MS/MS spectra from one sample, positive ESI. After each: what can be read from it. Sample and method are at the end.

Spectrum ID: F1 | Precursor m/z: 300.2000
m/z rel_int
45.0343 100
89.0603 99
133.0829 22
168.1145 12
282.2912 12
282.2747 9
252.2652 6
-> [M+NH4]+ of C12H26O7, probably Hexaethylene glycol, OCCOCCOCCOCCOCCOCCO. RT 0.8 min.
Assigned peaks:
- 89.0603 = C4H9O2+ (*CCOCCO)
- 45.0343 = C2H5O+
Possible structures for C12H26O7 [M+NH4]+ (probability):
- 0.89 Hexaethylene glycol, OCCOCCOCCOCCOCCOCCO
- 0.11 not listed

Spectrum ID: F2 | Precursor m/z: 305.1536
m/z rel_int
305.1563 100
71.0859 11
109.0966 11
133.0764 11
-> Tentative composition C12H26NaO7+. Another ion of the same compound would help confirm this. The spectrum may be mixed. RT 0.9 min.

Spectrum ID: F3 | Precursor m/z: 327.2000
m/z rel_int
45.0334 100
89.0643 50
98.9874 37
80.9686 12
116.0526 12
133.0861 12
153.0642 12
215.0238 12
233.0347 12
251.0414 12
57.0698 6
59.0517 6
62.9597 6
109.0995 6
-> [M+H]+ of C14H30O8, probably heptaethylene glycol, OCCOCCOCCOCCOCCOCCOCCO. Much of the strong signal is not assigned to this ion. RT 0.9 min.

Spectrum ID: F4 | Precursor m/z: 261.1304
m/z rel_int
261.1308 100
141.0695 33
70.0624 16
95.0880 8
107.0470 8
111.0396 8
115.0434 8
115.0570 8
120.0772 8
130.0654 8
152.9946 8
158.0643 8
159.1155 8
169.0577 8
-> Tentative composition C10H22NaO6+. Another ion of the same compound would help confirm this. RT 0.9 min.

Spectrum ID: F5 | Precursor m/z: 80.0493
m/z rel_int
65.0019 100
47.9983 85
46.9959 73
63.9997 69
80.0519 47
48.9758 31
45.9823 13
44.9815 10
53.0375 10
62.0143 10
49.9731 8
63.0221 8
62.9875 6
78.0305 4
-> Composition C5H6N+; not identified further. May be an in-source fragment. Much of the strong signal is not assigned to this ion. RT 0.9 min.

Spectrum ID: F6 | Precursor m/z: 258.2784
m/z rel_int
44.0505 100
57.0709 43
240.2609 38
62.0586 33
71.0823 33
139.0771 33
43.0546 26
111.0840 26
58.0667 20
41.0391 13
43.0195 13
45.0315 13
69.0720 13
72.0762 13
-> Fragments with one fitting formula: 62.0586 C2H8NO+, 57.0709 C4H9+, 44.0505 C2H6N+, 43.0546 C3H7+, 41.0391 C3H5+. No confident formula. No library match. RT 0.9 min.

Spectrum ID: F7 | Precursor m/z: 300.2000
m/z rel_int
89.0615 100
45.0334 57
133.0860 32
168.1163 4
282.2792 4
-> Composition C12H30NO7+; not identified further. Much of the strong signal is not assigned to this ion. RT 0.9 min.

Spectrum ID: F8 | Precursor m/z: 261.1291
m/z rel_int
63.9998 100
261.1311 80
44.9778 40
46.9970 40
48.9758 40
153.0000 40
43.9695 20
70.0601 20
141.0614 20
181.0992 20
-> Tentative composition C10H22NaO6+. Another ion of the same compound would help confirm this. Much of the strong signal is not assigned to this ion. RT 0.9 min.

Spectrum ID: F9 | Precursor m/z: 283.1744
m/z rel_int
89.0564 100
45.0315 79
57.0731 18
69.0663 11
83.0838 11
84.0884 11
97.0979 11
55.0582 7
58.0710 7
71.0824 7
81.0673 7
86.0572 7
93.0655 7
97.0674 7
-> Composition C12H27O7+; not identified further. This scan alone may not settle the call. Much of the strong signal is not assigned to this ion. RT 0.9 min.

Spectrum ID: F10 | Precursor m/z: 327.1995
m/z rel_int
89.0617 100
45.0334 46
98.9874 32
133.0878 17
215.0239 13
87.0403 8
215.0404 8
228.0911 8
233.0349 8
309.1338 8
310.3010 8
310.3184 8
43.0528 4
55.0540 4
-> Tentative composition C14H31O8+. Another ion of the same compound would help confirm this. Much of the strong signal is not assigned to this ion. RT 0.9 min.

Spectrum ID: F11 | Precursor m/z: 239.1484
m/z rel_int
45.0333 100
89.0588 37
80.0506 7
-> [M+H]+ of C10H22O6; best candidate, uncertain: pentaethylene glycol, OCCOCCOCCOCCOCCO. Likely class: Organooxygen compounds. RT 0.9 min.
Assigned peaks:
- 89.0588 = C4H9O2+
- 45.0333 = C2H5O+
Possible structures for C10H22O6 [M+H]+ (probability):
- 0.65 pentaethylene glycol, OCCOCCOCCOCCOCCO
- 0.35 not listed

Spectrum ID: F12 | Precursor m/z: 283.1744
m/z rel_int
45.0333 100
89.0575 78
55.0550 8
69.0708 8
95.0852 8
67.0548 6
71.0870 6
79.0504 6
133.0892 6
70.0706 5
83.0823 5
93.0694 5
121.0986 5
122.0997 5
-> [M+H]+ of C12H26O7; best candidate, uncertain: Hexaethylene glycol, OCCOCCOCCOCCOCCOCCO. This scan alone may not settle the call. RT 0.9 min.
Assigned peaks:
- 95.0852 = C7H11+
- 93.0694 = C7H9+
- 69.0708 = C5H9+
- 67.0548 = C5H7+
- 55.0550 = C4H7+
- 45.0333 = C2H5O+
Possible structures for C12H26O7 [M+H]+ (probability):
- 0.68 Hexaethylene glycol, OCCOCCOCCOCCOCCOCCO
- 0.32 not listed

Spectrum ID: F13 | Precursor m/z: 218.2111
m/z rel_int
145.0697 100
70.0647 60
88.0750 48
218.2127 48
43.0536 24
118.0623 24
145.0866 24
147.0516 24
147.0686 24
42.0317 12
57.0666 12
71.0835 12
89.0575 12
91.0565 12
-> Tentative composition C12H28NO2+. Much of the strong signal is not assigned to this ion. RT 0.9 min.

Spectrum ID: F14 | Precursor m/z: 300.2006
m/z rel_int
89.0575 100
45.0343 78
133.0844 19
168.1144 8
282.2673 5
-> Composition C12H30NO7+; not identified further. Much of the strong signal is not assigned to this ion. RT 0.9 min.

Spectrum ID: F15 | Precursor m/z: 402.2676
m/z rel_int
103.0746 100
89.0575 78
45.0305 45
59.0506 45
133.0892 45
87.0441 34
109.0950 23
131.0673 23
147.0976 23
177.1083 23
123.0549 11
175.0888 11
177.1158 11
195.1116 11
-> Tentative composition C17H40NO9+. This scan alone may not settle the call. RT 0.9 min.

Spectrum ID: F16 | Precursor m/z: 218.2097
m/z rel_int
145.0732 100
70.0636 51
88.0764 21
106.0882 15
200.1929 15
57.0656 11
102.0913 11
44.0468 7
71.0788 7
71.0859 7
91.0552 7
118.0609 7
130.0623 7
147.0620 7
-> Tentative composition C12H28NO2+. This scan alone may not settle the call. Much of the strong signal is not assigned to this ion. RT 0.9 min.

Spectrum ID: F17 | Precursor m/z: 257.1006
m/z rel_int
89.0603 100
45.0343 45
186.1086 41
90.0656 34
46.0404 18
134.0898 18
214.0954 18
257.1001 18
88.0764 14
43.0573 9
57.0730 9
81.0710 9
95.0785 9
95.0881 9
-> Fragments with one fitting formula: 89.0603 C4H9O2+, 88.0764 C4H10NO+, 81.0710 C6H9+, 45.0343 C2H5O+. Commonly read as 89.0603 (polyethylene glycol unit), though other structures fit. No confident formula. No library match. The spectrum may be mixed. RT 1.0 min.

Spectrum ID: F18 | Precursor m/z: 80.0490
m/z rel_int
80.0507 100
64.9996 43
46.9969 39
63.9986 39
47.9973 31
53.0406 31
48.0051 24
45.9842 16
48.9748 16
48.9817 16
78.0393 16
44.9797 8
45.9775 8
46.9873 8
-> Composition C5H6N+; not identified further. May be an in-source fragment. Much of the strong signal is not assigned to this ion. RT 1.0 min.

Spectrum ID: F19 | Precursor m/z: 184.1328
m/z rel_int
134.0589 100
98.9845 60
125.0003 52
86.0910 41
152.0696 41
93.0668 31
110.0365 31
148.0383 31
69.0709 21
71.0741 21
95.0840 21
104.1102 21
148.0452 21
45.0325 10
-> Tentative composition C10H18NO2+. Much of the strong signal is not assigned to this ion. RT 1.0 min.

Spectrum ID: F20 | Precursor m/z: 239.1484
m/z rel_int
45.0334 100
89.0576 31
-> [M+H]+ of C10H22O6; best candidate, uncertain: pentaethylene glycol, OCCOCCOCCOCCOCCO. RT 1.0 min.
Assigned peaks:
- 45.0334 = C2H5O+
Possible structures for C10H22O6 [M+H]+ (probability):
- 0.51 pentaethylene glycol, OCCOCCOCCOCCOCCO
- 0.49 not listed

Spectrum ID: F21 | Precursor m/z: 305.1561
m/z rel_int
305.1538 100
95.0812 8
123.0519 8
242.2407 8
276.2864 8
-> Composition C12H26NaO7+; not identified further. Another ion of the same compound would help confirm this. RT 1.0 min.

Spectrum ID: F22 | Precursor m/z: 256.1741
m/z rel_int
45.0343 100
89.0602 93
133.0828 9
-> Fragments with one fitting formula: 45.0343 C2H5O+. No confident formula. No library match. The spectrum may be mixed. RT 1.0 min.

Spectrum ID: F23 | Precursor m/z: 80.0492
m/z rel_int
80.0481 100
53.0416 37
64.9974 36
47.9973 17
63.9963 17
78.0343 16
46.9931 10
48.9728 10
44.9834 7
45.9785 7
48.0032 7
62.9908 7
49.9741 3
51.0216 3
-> Composition C5H6N+; not identified further. May be an in-source fragment. RT 1.0 min.

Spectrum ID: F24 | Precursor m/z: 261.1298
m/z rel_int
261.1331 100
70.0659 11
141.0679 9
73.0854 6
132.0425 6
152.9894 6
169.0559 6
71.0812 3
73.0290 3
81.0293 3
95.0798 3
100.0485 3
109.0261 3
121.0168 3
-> Fragments with one fitting formula: 73.0290 C3H5O2+, 70.0659 C4H8N+. Commonly read as 70.0659 (proline immonium), though other structures fit. No confident formula. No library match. RT 1.0 min.

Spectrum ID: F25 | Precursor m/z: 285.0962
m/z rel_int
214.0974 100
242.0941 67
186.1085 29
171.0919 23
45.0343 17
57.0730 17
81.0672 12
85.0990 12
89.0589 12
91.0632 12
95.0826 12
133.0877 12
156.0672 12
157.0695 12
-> Fragments with one fitting formula: 89.0589 C4H9O2+, 45.0343 C2H5O+. Candidate ion formulas, none certain: C14H13N4O3+ (score 0.09, explains 60%). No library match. The spectrum may be mixed. RT 1.0 min.

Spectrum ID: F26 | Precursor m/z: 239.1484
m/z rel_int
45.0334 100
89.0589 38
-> [M+H]+ of C10H22O6; best candidate, uncertain: pentaethylene glycol, OCCOCCOCCOCCOCCO. Likely class: Organooxygen compounds. RT 1.0 min.
Assigned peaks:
- 89.0589 = C4H9O2+
- 45.0334 = C2H5O+
Possible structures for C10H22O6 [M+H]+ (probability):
- 0.66 pentaethylene glycol, OCCOCCOCCOCCOCCO
- 0.34 not listed

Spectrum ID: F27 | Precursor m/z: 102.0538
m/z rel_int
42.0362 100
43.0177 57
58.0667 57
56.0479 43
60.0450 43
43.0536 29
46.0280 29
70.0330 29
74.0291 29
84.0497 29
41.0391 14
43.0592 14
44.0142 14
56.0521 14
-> Tentative composition C4H8NO2+. RT 1.0 min.

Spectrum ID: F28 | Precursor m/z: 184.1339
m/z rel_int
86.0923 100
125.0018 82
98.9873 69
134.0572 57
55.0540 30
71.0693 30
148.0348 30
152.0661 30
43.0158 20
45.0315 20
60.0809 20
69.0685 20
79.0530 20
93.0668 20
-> Tentative composition C10H18NO2+. This scan alone may not settle the call. Much of the strong signal is not assigned to this ion. RT 1.0 min.

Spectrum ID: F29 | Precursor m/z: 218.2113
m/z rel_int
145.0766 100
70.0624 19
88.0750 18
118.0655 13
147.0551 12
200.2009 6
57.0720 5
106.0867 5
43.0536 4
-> Tentative composition C12H28NO2+. This scan alone may not settle the call. Much of the strong signal is not assigned to this ion. RT 1.1 min.

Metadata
Organism: Homo sapiens
Mass spectrometer: ABI Sciex 6600 TripleTOF
Strain: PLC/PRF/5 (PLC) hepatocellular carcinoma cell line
Material: Cultured cells
Genotype: circLARP2 knockout
Run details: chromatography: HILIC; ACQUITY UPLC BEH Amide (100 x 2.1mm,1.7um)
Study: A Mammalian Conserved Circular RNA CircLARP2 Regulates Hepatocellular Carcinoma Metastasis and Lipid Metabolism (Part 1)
